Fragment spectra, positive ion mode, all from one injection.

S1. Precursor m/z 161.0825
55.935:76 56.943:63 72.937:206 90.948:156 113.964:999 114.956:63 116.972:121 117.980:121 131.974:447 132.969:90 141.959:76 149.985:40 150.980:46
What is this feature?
Reads as inorganic or metal-containing ion. RT = 0.0 min

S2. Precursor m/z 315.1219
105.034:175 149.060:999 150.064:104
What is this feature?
[M+H]+ of C18H18O5, probably Diethylene glycol dibenzoate, O=C(OCCOCCOC(=O)c1ccccc1)c1ccccc1. RT = 0.0 min.
Structure candidates for C18H18O5 [M+H]+, most likely first: Diethylene glycol dibenzoate, O=C(OCCOCCOC(=O)c1ccccc1)c1ccccc1 84%; something else 16%
Peak assignments: m/z 149.060 C9H9O2+ (piece *CCOC(=O)c1ccccc1); m/z 105.034 C7H5O+ benzoyl

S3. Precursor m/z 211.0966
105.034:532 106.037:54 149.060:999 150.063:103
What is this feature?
Tentatively 2-(2-Hydroxyethoxy)ethyl benzoate, O=C(OCCOCCO)c1ccccc1 or a related isomer (C11H14O4, [M+H]+). Likely class: Benzene and substituted derivatives. RT = 0.1 min.
Structure candidates for C11H14O4 [M+H]+, most likely first: 2-(2-Hydroxyethoxy)ethyl benzoate, O=C(OCCOCCO)c1ccccc1 44%; something else 56%
Peak assignments: m/z 149.060 C9H9O2+; m/z 105.034 C7H5O+

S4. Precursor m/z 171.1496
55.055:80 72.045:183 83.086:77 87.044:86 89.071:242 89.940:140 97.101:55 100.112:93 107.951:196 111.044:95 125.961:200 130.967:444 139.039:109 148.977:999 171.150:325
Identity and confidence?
Ion formula probably C9H19N2O+. Some main peaks are unassigned, so the spectrum may be mixed. RT = 0.1 min

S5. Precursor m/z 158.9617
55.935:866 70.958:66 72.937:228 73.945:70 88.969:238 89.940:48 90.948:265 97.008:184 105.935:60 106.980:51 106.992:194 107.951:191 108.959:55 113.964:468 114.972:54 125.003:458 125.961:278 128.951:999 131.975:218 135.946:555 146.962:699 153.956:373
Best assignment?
Reads as inorganic or metal-containing ion. RT = 0.1 min

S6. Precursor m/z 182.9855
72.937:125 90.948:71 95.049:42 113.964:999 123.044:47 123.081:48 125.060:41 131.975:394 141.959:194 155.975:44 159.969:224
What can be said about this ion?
Reads as inorganic or metal-containing ion. RT = 0.1 min

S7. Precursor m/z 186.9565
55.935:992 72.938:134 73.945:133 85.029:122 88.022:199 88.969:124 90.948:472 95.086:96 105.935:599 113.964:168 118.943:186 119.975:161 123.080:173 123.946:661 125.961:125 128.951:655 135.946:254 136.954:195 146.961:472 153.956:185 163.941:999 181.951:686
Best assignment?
Reads as inorganic or metal-containing ion. RT = 0.1 min

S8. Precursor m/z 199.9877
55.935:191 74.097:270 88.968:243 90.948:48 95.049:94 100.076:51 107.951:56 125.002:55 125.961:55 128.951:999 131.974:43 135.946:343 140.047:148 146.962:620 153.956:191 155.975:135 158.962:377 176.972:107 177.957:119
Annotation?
Reads as inorganic or metal-containing ion. RT = 0.1 min

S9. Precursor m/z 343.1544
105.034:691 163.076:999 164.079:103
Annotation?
[M+H]+ of C20H22O5; best candidate, uncertain: Di(propylene glycol) dibenzoate, CC(COCC(C)OC(=O)c1ccccc1)OC(=O)c1ccccc1. RT = 0.1 min.
Structure candidates for C20H22O5 [M+H]+, most likely first: Di(propylene glycol) dibenzoate, CC(COCC(C)OC(=O)c1ccccc1)OC(=O)c1ccccc1 61%; 2-(2-benzoyloxypropoxy)propyl benzoate, CC(COC(=O)c1ccccc1)OCC(C)OC(=O)c1ccccc1 11%; 3-(3-benzoyloxypropoxy)propyl benzoate, O=C(OCCCOCCCOC(=O)c1ccccc1)c1ccccc1 10%; 2-(1-benzoyloxypropan-2-yloxy)propyl benzoate, CC(COC(=O)c1ccccc1)OC(C)COC(=O)c1ccccc1 9%; something else 9%
Peak assignments: m/z 163.076 C10H11O2+; m/z 105.034 C7H5O+

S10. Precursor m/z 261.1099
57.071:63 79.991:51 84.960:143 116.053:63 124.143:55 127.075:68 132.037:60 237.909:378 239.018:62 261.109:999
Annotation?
Reads as inorganic or metal-containing ion. A better scan would help confirm this. RT = 0.1 min

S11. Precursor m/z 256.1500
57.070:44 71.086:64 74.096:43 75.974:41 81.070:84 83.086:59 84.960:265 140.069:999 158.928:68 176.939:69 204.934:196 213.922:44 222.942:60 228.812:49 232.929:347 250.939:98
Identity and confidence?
By mass alone: 83.086 C6H11+, 71.086 C5H11+. Formula: undetermined. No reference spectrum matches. RT = 0.1 min

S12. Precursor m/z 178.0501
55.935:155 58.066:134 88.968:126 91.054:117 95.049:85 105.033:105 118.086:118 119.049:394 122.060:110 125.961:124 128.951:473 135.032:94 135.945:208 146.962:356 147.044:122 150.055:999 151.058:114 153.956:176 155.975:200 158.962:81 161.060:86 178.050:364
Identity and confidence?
Ion formula probably C9H8NO3+. RT = 0.1 min

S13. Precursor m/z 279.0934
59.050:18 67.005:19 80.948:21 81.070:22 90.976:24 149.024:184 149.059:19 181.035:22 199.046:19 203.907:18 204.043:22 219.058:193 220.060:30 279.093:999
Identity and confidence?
Ion formula C18H16OP+; adduct and structure open. RT = 0.2 min

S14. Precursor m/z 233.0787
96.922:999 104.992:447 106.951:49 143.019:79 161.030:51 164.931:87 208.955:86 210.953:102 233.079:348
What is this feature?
Ion formula C11H14NaO4+; adduct and structure open. This ion alone may not settle the call. Some main peaks are unassigned, so the spectrum may be mixed. RT = 0.2 min

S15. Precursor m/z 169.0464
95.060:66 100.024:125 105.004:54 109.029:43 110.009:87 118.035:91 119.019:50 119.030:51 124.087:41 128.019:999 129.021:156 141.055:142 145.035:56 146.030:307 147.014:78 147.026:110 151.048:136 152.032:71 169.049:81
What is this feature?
Probably not a sample metabolite as such: magnesium adduct ion, MgC5H9N2O3+. RT = 0.2 min

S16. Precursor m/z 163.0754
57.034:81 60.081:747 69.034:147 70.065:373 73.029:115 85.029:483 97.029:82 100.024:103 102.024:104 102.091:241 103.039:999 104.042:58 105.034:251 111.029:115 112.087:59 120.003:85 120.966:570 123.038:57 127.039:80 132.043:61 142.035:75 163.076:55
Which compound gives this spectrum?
Neutral losses: C6H6 to 85.029. By mass alone: 85.029 C4H5O2+, 70.065 C4H8N+, 60.081 C3H10N+, 57.034 C3H5O+. Often a marker: 85.029 (the acylcarnitine marker), 70.065 (proline immonium); isomers are possible. Formula: undetermined. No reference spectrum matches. RT = 0.2 min

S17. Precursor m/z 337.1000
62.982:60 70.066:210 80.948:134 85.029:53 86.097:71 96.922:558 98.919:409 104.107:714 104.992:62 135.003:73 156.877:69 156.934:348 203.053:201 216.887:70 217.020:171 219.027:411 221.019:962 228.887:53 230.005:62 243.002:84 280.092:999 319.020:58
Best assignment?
Probably not a sample metabolite as such: iron adduct ion, FeC12H27NO4S+. RT = 0.2 min

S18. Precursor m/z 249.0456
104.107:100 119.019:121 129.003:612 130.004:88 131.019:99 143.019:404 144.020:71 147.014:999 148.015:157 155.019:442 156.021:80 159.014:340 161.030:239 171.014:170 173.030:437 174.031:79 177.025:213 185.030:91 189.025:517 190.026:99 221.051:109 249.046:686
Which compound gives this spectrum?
Neutral losses: CO to 221.051, C2H4O2 to 189.025. Ranked ion formulas (unconfirmed): C6H9N4O7+ (score 0.14, explains 83%). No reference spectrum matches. RT = 0.2 min

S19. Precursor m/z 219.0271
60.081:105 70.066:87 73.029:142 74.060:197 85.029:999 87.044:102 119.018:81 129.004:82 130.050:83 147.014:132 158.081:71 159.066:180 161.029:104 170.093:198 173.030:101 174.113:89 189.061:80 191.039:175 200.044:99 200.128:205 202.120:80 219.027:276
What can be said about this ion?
Ion formula probably C6H12KO6+. A better scan would help confirm this. RT = 0.3 min

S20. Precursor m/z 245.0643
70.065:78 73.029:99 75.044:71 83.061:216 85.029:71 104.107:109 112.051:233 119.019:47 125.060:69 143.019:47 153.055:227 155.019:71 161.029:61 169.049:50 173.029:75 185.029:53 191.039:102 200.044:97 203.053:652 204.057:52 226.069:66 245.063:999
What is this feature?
Neutral losses: C2H2O to 203.053. By mass alone: 85.029 C4H5O2+, 83.061 C4H7N2+, 75.044 C3H7O2+, 73.029 C3H5O2+, 70.065 C4H8N+. Formula: undetermined. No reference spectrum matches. RT = 0.3 min

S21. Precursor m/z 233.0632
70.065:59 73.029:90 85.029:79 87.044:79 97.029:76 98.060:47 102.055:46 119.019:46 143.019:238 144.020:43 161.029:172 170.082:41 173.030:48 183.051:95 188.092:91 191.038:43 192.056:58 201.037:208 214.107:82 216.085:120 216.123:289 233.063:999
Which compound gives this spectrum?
Neutral losses: CH4O to 201.037. By mass alone: 102.055 C4H8NO2+, 87.044 C4H7O2+, 73.029 C3H5O2+, 70.065 C4H8N+. Often a marker: 70.065 (proline immonium); isomers are possible. Formula: undetermined. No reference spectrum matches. RT = 0.3 min

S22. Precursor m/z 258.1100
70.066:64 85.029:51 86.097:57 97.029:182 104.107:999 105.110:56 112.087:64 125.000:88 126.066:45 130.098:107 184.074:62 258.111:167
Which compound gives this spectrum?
By mass alone: 104.107 C5H14NO+, 86.097 C5H12N+, 85.029 C4H5O2+, 70.066 C4H8N+. Often a marker: 104.107 (choline); isomers are possible. Ranked ion formulas (unconfirmed): C8H21NO6P+ (score 0.22, explains 77%). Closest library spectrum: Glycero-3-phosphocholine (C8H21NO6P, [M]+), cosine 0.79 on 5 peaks; too weak to name it. RT = 0.3 min

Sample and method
Organism or sample type: Homo sapiens
MS platform: Q Exactive
Study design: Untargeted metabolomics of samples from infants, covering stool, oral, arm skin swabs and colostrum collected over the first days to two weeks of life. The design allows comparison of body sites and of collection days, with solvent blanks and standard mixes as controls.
This injection: material: oral cavity swab; method: C18 reverse phase, positive ESI, Q Exactive; time: day 2; extract: ethanol-water (9:1)
